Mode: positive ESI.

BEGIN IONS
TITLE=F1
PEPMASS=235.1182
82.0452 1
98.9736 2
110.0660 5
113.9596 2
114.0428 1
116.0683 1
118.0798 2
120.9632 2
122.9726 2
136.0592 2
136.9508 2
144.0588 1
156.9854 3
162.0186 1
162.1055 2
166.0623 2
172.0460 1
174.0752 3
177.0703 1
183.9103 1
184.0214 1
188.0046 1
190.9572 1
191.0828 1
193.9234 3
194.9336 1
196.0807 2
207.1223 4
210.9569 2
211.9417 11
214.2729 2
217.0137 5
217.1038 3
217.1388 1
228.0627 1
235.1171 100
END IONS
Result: Tentative composition C11H15N4O2+. The call may need more than this one scan. tR 0.4 min.

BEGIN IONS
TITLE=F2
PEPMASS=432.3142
135.1145 5 C10H15+
149.0969 7 C10H13O+
158.0841 12
161.1304 7 C12H17+
163.1185 6
163.1402 8
185.1261 6
201.1610 16 C15H21+
212.1290 6 C11H18NO3+
214.9824 6
215.1865 7
217.1499 7
223.9337 6
241.1913 6
266.1775 5
268.0135 6
280.1915 6 C16H26NO3+
312.2477 9
313.9817 8
320.2130 8
321.2628 17
322.2080 6
323.0639 6
328.1618 6
339.2657 15 C24H35O+
348.1800 6
351.3258 7
360.2507 6 C22H34NO3+
371.1790 8
375.1875 6
390.8280 6
391.9344 6
411.3253 9
413.1700 7
414.2986 100 C26H40NO3+
415.3037 8
END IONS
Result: Tentative composition C26H42NO4+. (p = 0.80). tR 3.6 min.

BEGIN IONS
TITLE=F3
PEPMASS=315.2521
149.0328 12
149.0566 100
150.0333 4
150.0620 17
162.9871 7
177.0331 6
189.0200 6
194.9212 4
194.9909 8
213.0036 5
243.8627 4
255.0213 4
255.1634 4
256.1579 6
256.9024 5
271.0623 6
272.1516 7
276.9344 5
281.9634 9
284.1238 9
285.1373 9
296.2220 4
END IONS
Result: Tentative composition C18H35O4+. A better scan would help confirm this. Some main peaks are unassigned, so the spectrum may be mixed. tR 3.7 min.

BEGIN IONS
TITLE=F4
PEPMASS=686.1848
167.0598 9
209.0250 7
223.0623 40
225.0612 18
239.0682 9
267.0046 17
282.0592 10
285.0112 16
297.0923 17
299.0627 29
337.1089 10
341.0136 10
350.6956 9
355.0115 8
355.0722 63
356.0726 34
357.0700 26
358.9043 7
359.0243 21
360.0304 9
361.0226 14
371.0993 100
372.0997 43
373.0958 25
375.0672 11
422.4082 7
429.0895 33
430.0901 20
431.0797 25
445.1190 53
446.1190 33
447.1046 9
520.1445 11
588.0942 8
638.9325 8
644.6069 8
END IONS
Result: Formula candidates: C29H37NO16P+ (100% of fragment height); C36H32NO13+ (100% of fragment height). tR 6.1 min.

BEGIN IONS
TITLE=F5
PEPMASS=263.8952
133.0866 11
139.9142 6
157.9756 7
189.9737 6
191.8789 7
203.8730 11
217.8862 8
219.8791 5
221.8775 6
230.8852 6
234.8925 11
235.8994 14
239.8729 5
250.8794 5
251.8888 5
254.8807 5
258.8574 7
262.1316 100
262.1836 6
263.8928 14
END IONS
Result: Precursor loses CO to 235.8994, C2H4O2 to 203.8730. tR 6.6 min.

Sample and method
Sample origin: Homo sapiens
Instrument: maXis
Clinical group: healthy
Material: urine
Dataset: DrugMetabolism
